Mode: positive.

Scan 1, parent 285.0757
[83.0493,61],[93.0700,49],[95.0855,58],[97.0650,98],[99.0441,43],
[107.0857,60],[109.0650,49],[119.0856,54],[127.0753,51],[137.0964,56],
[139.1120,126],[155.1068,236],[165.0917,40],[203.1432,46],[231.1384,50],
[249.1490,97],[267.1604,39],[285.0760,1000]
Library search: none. Formula: undetermined. Fragments with one fitting formula: 127.0753 C7H11O2+, 99.0441 C5H7O2+, 97.0650 C6H9O+, 83.0493 C5H7O+. Retention 5.3 min.

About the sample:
Source given for the study: environmental samples
MS platform: Q Exactive
Study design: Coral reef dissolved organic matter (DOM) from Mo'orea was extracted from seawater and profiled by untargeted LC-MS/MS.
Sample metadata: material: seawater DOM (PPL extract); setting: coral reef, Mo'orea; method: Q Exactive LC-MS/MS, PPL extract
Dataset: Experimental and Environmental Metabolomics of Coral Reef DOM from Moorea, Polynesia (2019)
